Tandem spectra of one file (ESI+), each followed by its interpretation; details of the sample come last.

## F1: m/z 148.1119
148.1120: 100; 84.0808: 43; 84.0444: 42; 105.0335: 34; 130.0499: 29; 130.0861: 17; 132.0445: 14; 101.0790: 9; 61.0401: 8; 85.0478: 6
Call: Composition C10H14N+; not identified further. A better scan would help confirm this. RT 0.7 min.

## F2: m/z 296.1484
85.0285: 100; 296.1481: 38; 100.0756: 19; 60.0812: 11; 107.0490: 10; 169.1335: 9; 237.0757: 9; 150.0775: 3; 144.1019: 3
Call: Likely formula C15H21NO5 ([M+H]+, ion C15H22NO5+). (p = 0.86). RT 0.8 min.
Possible structures for C15H21NO5 [M+H]+ (probability): 4-hydroxyphenylacetoylcarnitine, C[N+](C)(C)CC(CC(=O)[O-])OC(=O)Cc1ccc(O)cc1 (0.26) | other (0.74)
Peaks: 60.0812 = C3H10N+ | 85.0285 = C4H5O2+ | 100.0756 = C5H10NO+ | 107.0490 = C7H7O+ | 237.0757 = C12H13O5+ (loss of C3H9N) | 296.1481 = precursor

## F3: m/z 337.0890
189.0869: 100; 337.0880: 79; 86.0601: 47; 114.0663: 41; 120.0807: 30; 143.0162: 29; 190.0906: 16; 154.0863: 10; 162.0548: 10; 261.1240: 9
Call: Small ions: 154.0863 C8H12NO2+, 120.0807 C8H10N+, 114.0663 C4H8N3O+, 86.0601 C4H8NO+. Possible markers: 120.0807 (phenylalanine immonium). No formula scored well. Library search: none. RT 0.6 min.

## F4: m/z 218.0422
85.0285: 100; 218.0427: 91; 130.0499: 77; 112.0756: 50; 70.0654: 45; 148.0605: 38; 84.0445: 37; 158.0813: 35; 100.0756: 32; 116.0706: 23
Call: Best ion formula, uncertain: C9H9NNaO4+. This ion alone may not settle the call. RT 0.6 min.

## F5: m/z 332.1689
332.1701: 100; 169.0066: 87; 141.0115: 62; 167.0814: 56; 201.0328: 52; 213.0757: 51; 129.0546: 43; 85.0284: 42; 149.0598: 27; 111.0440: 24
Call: Small ions: 167.0814 C8H11N2O2+, 129.0546 C6H9O3+, 111.0440 C6H7O2+, 85.0284 C4H5O2+. No formula scored well. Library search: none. RT 0.8 min.

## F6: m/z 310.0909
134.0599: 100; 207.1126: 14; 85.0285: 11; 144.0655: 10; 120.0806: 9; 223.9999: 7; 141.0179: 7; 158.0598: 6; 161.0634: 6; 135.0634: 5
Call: Likely Indoxyl-beta-glucuronide, O=C(O)C1OC(Oc2c[nH]c3ccccc23)C(O)C(O)C1O or a close isomer (C14H15NO7, [M+H]+). (p = 0.76). RT 0.8 min.
Possible structures for C14H15NO7 [M+H]+ (probability): Indoxyl-beta-glucuronide, O=C(O)C1OC(Oc2c[nH]c3ccccc23)C(O)C(O)C1O (0.17) | other (0.83)
Peaks: 85.0285 = C4H5O2+ | 120.0806 = C8H10N+ | 134.0599 = C8H8NO+ | 141.0179 = C6H5O4+ | 144.0655 = C6H10NO3+ | 158.0598 = C10H8NO+

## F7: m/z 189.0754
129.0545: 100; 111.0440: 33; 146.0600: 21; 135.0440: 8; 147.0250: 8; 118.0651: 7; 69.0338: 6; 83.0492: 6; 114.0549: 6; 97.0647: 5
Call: Likely formula C8H12O5 ([M+H]+, ion C8H13O5+). (p = 0.71). RT 0.8 min.
Possible structures for C8H12O5 [M+H]+ (probability): 2-[(2S,5R)-5-(carboxymethyl)oxolan-2-yl]acetic acid, O=C(O)CC1CCC(CC(=O)O)O1 (0.41) | other (0.59)
Peaks: 69.0338 = C4H5O+ | 83.0492 = C5H7O+ | 97.0647 = C6H9O+ (loss of C2H4O4) | 111.0440 = C6H7O2+ (loss of C2H6O3) | 129.0545 = C6H9O3+ (loss of C2H4O2) | 135.0440 = C8H7O2+ (loss of 3 H2O)

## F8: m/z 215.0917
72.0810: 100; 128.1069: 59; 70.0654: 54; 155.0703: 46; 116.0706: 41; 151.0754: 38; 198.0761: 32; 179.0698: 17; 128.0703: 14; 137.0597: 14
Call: Neutral losses: 2 H2O to 179.0698, C2H4O2 to 155.0703, CH2O2 + H2O to 151.0754. Small ions: 155.0703 C8H11O3+, 72.0810 C4H10N+, 70.0654 C4H8N+. Possible markers: 70.0654 (proline immonium). No formula scored well. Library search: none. RT 0.6 min.

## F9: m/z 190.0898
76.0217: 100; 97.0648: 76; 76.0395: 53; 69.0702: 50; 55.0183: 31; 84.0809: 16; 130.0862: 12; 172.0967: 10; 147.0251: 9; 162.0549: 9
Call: Best ion formula, uncertain: C8H16NO2S+. (p = 0.81). RT 0.7 min.
Peaks: 55.0183 = C3H3O+ | 69.0702 = C5H9+ | 76.0217 = C2H6NS+ | 76.0395 = C2H6NO2+ | 84.0809 = C5H10N+ | 97.0648 = C6H9O+ (loss of C2H7NOS) | 130.0862 = C6H12NO2+ (loss of C2H4S)

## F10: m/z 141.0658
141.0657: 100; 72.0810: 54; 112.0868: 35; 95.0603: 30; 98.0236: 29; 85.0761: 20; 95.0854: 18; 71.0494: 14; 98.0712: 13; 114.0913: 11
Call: Likely formula C6H8N2O2 ([M+H]+, ion C6H9N2O2+). RT 0.9 min.

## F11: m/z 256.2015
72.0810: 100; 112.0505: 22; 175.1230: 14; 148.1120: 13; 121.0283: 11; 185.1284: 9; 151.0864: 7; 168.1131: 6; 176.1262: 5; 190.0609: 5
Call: Best ion formula, uncertain: C13H26N3O2+. This ion alone may not settle the call. (p = 0.68). RT 0.7 min.
Peaks: 72.0810 = C4H10N+ | 112.0505 = C4H6N3O+ | 121.0283 = C7H5O2+ | 148.1120 = C10H14N+ | 168.1131 = C8H14N3O+ (loss of C5H12O) | 175.1230 = C11H15N2+ (loss of C2H11NO2) | 185.1284 = C9H17N2O2+ (loss of C4H9N)

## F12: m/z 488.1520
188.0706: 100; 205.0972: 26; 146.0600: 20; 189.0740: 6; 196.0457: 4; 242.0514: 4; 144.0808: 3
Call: No formula scored well. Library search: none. RT 0.8 min.

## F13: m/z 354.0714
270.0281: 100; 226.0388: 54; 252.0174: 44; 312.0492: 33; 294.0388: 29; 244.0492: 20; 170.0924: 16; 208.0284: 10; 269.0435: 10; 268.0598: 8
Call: Small ions: 170.0924 C7H12N3O2+. No formula scored well. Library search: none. RT 0.7 min.

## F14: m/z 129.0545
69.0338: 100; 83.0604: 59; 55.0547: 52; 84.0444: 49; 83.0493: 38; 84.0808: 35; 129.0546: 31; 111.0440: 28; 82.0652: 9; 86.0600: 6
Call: Neutral losses: H2O to 111.0440, CH2O2 to 83.0493, C2H4O2 to 69.0338, C2H2O3 to 55.0547. Small ions: 111.0440 C6H7O2+, 84.0444 C4H6NO+, 83.0604 C4H7N2+, 83.0493 C5H7O+, 69.0338 C4H5O+, 55.0547 C4H7+. Possible markers: 84.0444 (glutamate or glutamine fragment). No formula scored well. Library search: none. RT 0.9 min.

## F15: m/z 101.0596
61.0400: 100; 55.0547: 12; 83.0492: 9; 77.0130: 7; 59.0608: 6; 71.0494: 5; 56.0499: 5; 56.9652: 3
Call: Likely formula C5H8O2 ([M+H]+, ion C5H9O2+). Much of the strong signal is not assigned to this ion. RT 0.8 min.

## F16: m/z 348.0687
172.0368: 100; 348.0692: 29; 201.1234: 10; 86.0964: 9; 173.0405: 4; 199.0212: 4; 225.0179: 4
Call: Likely formula C14H15NO8 ([M+Na]+, ion C14H15NNaO8+). Class: Organooxygen compounds. (p = 0.85). RT 0.7 min.
Possible structures for C14H15NO8 [M+Na]+ (probability): Dihyroxy-1H-indole glucuronide I, O=C(O)C1OC(Oc2cc3[nH]ccc3cc2O)C(O)C(O)C1O (0.08) | O=C1Nc2ccccc2C1OC1OC(C(=O)O)C(O)C(O)C1O (in silico) (0.05) | other (0.87)
Peaks: 172.0368 = C8H7NNaO2+ | 348.0692 = precursor

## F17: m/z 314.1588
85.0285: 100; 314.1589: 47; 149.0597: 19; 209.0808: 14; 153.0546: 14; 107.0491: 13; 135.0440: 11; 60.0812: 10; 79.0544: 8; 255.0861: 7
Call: Probably CAR 8:3;O2, C15H23NO6, as [M+H]+. (p = 0.72). RT 0.9 min.
Peaks: 60.0812 = C3H10N+ | 79.0544 = C6H7+ | 85.0285 = C4H5O2+ | 107.0491 = C7H7O+ | 135.0440 = C8H7O2+ | 149.0597 = C9H9O2+ | 153.0546 = C8H9O3+ | 209.0808 = C11H13O4+ | 255.0861 = C12H15O6+ (loss of C3H9N) | 314.1589 = precursor

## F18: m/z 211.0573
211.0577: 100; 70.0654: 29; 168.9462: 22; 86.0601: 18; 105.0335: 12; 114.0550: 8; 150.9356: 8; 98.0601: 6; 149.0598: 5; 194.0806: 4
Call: No formula scored well. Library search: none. RT 0.8 min.

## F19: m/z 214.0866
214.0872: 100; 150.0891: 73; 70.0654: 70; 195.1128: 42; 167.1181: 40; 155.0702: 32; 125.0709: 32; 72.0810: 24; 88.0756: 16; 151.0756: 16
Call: Best ion formula, uncertain: C8H17NNaO2S+. This ion alone may not settle the call. RT 0.9 min.

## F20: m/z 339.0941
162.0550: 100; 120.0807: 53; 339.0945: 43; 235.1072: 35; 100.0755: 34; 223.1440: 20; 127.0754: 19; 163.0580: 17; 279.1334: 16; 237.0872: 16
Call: Small ions: 127.0754 C7H11O2+, 120.0807 C8H10N+, 100.0755 C5H10NO+. Possible markers: 120.0807 (phenylalanine immonium). No formula scored well. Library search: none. RT 0.8 min.

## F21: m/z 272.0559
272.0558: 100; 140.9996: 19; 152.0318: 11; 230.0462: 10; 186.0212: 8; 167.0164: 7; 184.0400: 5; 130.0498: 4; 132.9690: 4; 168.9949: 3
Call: Likely formula C9H15NO5S ([M+Na]+, ion C9H15NNaO5S+). A better scan would help confirm this. (p = 0.71). RT 0.9 min.
Peaks: 130.0498 = C5H8NO3+ | 140.9996 = C6H5O2S+ | 152.0318 = C5H7NNaO3+ | 167.0164 = C8H7O2S+ | 168.9949 = C7H5O3S+ | 184.0400 = C6H11NNaO2S+ (loss of C3H4O3) | 186.0212 = C7H8NO3S+ (loss of C2H7NaO2) | 230.0462 = C7H13NNaO4S+ (loss of C2H2O) | 272.0558 = precursor

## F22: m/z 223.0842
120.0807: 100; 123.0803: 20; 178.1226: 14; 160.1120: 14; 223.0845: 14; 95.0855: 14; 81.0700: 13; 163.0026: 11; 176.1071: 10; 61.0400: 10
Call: Small ions: 120.0807 C8H10N+, 81.0700 C6H9+. Possible markers: 120.0807 (phenylalanine immonium). No formula scored well. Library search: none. RT 0.6 min.

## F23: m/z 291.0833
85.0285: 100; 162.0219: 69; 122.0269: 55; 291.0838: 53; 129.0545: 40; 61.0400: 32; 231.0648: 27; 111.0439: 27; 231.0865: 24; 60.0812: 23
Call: Small ions: 129.0545 C6H9O3+, 111.0439 C6H7O2+, 85.0285 C4H5O2+, 60.0812 C3H10N+. Possible markers: 85.0285 (the acylcarnitine marker). No formula scored well. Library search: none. RT 0.7 min.

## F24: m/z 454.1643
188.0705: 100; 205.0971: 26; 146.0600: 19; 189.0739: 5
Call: Ranked ion formulas (unconfirmed): C20H28N3O7S+ (92% of fragment height). The first would be C20H27N3O7S as [M+H]+. If C20H28N3O7S+: assigned ions: 205.0971 C11H13N2O2+, 188.0705 C11H10NO2+, 146.0600 C9H8NO+. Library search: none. RT 0.9 min.

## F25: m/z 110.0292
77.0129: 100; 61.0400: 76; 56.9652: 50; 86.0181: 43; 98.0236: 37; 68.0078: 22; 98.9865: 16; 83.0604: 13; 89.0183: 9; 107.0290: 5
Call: No formula scored well. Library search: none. RT 0.6 min.

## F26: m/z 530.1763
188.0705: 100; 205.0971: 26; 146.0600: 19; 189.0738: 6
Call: Ranked ion formulas (unconfirmed): C25H28N3O10+ (96% of fragment height). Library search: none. RT 0.8 min.

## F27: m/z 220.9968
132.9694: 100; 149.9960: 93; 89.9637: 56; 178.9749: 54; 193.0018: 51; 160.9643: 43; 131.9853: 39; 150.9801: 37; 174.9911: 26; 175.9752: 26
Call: Likely inorganic or metal-containing ion. (p = 0.80). RT 0.8 min.

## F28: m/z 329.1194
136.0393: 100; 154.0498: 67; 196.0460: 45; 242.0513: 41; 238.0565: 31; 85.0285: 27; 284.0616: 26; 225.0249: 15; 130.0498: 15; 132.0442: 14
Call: Neutral losses: C2H7N to 284.0616, C3H9NO2 to 238.0565. Small ions: 130.0498 C5H8NO3+, 85.0285 C4H5O2+. Ranked ion formulas (unconfirmed): C11H25N2O5S2+ (97% of fragment height). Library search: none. RT 0.8 min.

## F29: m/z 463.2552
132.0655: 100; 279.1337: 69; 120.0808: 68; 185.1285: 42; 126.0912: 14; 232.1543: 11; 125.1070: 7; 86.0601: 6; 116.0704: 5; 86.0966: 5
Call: Best ion formula, uncertain: C23H35N4O6+. The call may need more than this one scan. (p = 0.55). RT 0.7 min.
Possible structures for C23H34N4O6 [M+H]+ (probability): CCC(C)C(NC(=O)C1CCCN1C(=O)C(N)Cc1ccccc1)C(=O)NC(CO)C(=O)O (0.24) | other (0.76)
Peaks: 86.0601 = C4H8NO+ | 86.0966 = C5H12N+ | 116.0704 = C5H10NO2+ | 120.0808 = C8H10N+ | 125.1070 = C7H13N2+ | 126.0912 = C7H12NO+ | 132.0655 = C5H10NO3+ | 185.1285 = C9H17N2O2+ | 232.1543 = C11H22NO4+ | 279.1337 = C14H19N2O4+

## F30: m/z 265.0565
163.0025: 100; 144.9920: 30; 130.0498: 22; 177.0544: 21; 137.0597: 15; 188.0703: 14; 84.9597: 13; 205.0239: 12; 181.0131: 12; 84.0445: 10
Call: Small ions: 130.0498 C5H8NO3+, 84.0445 C4H6NO+. Ranked ion formulas (unconfirmed): C10H9N4O5+ (58% of fragment height). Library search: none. RT 0.8 min.

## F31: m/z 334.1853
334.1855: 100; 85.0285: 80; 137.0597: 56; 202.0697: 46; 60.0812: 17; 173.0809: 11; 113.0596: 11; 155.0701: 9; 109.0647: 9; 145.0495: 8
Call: Probably CAR 8:1;O3, C15H27NO7, as [M+H]+. (p = 0.78). RT 0.7 min.
Peaks: 60.0812 = C3H10N+ | 85.0285 = C4H5O2+ | 109.0647 = C7H9O+ | 113.0596 = C6H9O2+ | 137.0597 = C8H9O2+ | 145.0495 = C6H9O4+ | 155.0701 = C8H11O3+ | 173.0809 = C8H13O4+ | 334.1855 = precursor

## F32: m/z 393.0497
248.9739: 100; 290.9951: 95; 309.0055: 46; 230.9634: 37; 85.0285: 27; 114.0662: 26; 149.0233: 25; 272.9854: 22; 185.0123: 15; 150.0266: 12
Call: Small ions: 114.0662 C4H8N3O+, 85.0285 C4H5O2+. No formula scored well. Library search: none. RT 0.7 min.

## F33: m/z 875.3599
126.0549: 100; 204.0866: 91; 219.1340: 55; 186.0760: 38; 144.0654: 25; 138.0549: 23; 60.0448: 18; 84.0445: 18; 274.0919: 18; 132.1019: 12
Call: Best ion formula, uncertain: C34H59N4O22+. (p = 0.68). RT 0.7 min.
Peaks: 60.0448 = C2H6NO+ | 84.0445 = C4H6NO+ | 126.0549 = C6H8NO2+ | 132.1019 = C6H14NO2+ | 138.0549 = C7H8NO2+ | 144.0654 = C6H10NO3+ | 186.0760 = C8H12NO4+ | 204.0866 = C8H14NO5+ | 219.1340 = C9H19N2O4+ | 274.0919 = C11H16NO7+

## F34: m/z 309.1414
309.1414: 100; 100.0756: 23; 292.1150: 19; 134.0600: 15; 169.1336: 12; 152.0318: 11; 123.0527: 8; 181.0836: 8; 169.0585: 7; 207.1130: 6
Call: Likely formula C13H22N2O5 ([M+Na]+, ion C13H22N2NaO5+). (p = 0.76). RT 0.9 min.
Peaks: 100.0756 = C5H10NO+ | 123.0527 = C4H8N2NaO+ | 134.0600 = C8H8NO+ | 152.0318 = C5H7NNaO3+ | 169.0585 = C5H10N2NaO3+ | 169.1336 = C9H17N2O+ | 181.0836 = C8H14NaO3+ | 207.1130 = C11H15N2O2+ | 292.1150 = C13H19NNaO5+ (loss of NH3) | 309.1414 = precursor

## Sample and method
Source: Homo sapiens
Mass spectrometer: Q Exactive
Sample: method: C18 RP-UHPLC, positive mode, Q Exactive; material: urine
Data set: IIN - Seed Urine Data
